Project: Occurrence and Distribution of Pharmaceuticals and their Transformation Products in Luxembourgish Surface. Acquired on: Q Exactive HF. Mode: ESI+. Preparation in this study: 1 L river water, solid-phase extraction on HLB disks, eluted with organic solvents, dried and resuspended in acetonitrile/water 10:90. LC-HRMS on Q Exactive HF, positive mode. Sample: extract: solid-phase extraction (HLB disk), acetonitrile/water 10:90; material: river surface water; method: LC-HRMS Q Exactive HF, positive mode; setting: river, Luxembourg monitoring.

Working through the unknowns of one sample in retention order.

{"Spectrum": "F1", "RtS": 1449, "PrecMz": 699.5956, "Charge": "1+", "mz": [105.0006, 57.0701, 71.0857, 85.1013, 73.0285, 97.1013, 83.0856, 69.0700, 77.0056, 111.1170, 123.0112, 89.0057, 99.1170, 55.0182, 55.0545, 61.0109], "intensity": [100, 40, 40, 30, 16, 9, 8, 8, 7, 6, 4, 4, 3, 3, 2, 2], "label": ["C3H5O2S+", "C4H9+", "C5H11+", "C6H13+", "C3H5O2+", "C7H13+", "C6H11+", "C5H9+", "C2H5OS+", "C8H15+", "C3H7O3S+", "C3H5OS+", "", "", "", ""]}
Interpretation: Ion formula probably C42H83O5S+. Confidence 0.72.

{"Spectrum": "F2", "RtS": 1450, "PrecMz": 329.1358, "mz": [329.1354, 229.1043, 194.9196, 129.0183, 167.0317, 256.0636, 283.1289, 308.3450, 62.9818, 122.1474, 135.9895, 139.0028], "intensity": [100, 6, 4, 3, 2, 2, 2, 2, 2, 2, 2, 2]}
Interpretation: Ion formula probably C17H22NaO5+.

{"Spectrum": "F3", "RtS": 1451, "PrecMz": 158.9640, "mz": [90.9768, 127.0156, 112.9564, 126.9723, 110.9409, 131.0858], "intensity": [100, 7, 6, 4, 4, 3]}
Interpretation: Reads as inorganic or metal-containing ion. Confidence 0.80.

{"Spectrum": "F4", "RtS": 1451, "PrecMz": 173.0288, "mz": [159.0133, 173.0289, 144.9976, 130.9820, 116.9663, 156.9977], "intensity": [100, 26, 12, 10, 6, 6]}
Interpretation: Reads as magnesium adduct ion (MgC4H6N4ONa+). This scan alone may not settle the call. Confidence 0.82.

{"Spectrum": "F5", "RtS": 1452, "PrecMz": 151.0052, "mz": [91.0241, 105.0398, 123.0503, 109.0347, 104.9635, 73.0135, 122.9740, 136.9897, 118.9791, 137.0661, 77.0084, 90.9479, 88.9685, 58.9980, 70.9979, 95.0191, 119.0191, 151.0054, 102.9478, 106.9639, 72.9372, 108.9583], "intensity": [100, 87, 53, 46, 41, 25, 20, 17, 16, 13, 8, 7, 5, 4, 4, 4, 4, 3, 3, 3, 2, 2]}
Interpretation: Reads as iron adduct ion (FeC3H11O3+). This scan alone may not settle the call. Confidence 0.95.

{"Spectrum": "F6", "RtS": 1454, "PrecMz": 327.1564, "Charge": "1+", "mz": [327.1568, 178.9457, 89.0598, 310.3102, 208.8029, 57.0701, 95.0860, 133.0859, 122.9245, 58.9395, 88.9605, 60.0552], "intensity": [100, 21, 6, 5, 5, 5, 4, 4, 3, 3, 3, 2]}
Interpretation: Ion formula probably C18H24NaO4+. This scan alone may not settle the call.

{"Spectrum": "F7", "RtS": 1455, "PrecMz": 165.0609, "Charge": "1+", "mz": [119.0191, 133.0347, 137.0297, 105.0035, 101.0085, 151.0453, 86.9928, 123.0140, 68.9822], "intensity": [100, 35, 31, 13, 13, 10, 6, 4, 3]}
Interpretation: Reads as magnesium adduct ion (MgC4H13O5+). Confidence 0.94.

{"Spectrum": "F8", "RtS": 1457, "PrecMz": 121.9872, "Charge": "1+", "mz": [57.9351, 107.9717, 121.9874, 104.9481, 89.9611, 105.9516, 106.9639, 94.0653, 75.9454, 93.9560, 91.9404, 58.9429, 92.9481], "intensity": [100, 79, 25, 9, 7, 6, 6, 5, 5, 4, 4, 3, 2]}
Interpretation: Reads as inorganic or metal-containing ion. Confidence 0.80.

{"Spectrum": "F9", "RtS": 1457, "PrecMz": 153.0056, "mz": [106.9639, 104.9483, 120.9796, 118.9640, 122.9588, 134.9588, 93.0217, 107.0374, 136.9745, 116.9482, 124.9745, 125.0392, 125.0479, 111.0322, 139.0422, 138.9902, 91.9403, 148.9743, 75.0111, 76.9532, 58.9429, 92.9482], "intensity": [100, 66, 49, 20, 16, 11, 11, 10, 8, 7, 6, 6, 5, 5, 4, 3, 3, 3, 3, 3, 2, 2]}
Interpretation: Reads as inorganic or metal-containing ion. Confidence 0.80.

{"Spectrum": "F10", "RtS": 1457, "PrecMz": 261.1205, "mz": [261.1198, 80.0496, 69.0700, 182.0792, 114.0163, 207.8835, 90.9766], "intensity": [100, 23, 15, 4, 3, 2, 1], "label": ["C12H16F3N2O+ (precursor)", "C5H6N+", "C5H9+", "C7H11F3NO+ (C5H5N lost)", "C2H3F3NO+", "", ""]}
Interpretation: C12H16F3N2O+; most likely C12H16F3N2O as [M]+. No structure assigned. Confidence 0.81.
Possible structures for C12H16F3N2O [M]+ (probability): O=C(NCCCCC[n+]1ccccc1)C(F)(F)F (in silico) (0.21); none of these (0.79)

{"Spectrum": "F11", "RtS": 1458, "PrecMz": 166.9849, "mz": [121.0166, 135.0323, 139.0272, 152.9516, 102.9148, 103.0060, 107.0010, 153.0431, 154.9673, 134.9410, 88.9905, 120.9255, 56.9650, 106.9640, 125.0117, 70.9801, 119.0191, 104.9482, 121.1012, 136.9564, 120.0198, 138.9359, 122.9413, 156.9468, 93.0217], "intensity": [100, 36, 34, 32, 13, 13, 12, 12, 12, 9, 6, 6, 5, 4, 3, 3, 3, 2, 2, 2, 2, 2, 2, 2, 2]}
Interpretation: Reads as inorganic or metal-containing ion. This scan alone may not settle the call. Confidence 0.78.

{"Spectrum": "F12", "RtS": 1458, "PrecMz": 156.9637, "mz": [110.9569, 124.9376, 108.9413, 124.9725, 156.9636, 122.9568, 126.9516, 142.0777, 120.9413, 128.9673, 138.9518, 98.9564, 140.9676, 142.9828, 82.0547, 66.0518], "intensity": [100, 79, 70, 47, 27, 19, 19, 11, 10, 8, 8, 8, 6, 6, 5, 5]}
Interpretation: Reads as inorganic or metal-containing ion. Confidence 0.80.

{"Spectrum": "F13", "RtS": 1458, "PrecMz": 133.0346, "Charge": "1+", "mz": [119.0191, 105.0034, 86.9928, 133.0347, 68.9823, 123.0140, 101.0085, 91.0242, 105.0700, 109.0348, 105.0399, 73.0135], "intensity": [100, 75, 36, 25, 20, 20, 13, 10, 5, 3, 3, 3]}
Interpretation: Reads as magnesium adduct ion (MgC3H9O4+). Confidence 0.97.

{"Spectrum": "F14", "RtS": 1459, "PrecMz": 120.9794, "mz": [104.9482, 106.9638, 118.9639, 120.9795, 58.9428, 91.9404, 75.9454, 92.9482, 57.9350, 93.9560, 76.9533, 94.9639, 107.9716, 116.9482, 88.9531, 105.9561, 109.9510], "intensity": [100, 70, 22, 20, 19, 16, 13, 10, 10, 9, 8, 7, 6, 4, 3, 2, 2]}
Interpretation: Reads as inorganic or metal-containing ion. Confidence 0.80.

{"Spectrum": "F15", "RtS": 1459, "PrecMz": 879.7411, "Charge": "1+", "mz": [879.7423, 95.0857, 597.4857, 575.5043, 81.0700, 577.5201, 599.5016, 83.0856, 109.1013, 623.5017, 601.5200, 97.1013, 67.0544, 69.0700, 85.1012, 121.1013, 71.0856, 123.1169, 135.1170, 265.2523, 107.0856, 93.0700, 111.1168, 149.1325, 137.1325, 239.2375, 263.2375, 303.2301, 603.5348, 247.2423, 625.5210, 111.0808, 79.0544, 163.1482, 151.1482, 175.1487], "intensity": [100, 46, 42, 41, 38, 35, 30, 29, 28, 26, 24, 21, 20, 16, 16, 15, 15, 15, 12, 10, 9, 8, 8, 8, 7, 6, 6, 6, 5, 5, 4, 4, 4, 4, 4, 4], "label": ["C55H100NaO6+ (precursor)", "C7H11+", "", "", "C6H9+", "", "", "C6H11+", "C8H13+", "C39H68NaO4+", "", "C7H13+", "C5H7+", "C5H9+", "C6H13+", "C9H13+", "C5H11+", "C9H15+", "C10H15+", "C18H33O+", "C8H11+", "C7H9+", "C8H15+", "C11H17+", "C10H17+", "C16H31O+", "C18H31O+", "C18H32NaO2+", "", "C18H31+", "C41H69O4+", "C7H11O+", "C6H7+", "C12H19+", "C11H19+", "C13H19+"]}
Interpretation: C55H100NaO6+; most likely C55H100O6 as [M+Na]+. No structure assigned. Class: Glycerolipids. Confidence 0.89.

{"Spectrum": "F16", "RtS": 1461, "PrecMz": 365.1570, "Charge": "1+", "mz": [365.1577, 185.0423, 203.0530, 183.0064, 90.9771, 213.9709, 211.0026, 333.2035, 167.0319, 111.0441, 322.2305, 75.1096, 102.8992], "intensity": [100, 11, 9, 7, 4, 4, 4, 3, 3, 3, 3, 3, 3], "label": ["C17H26NaO7+ (precursor)", "C6H10NaO5+", "C6H12NaO6+", "", "", "", "", "", "C6H8NaO4+", "C6H7O2+", "", "", ""]}
Interpretation: Ion formula probably C17H26NaO7+. Confidence 0.77.
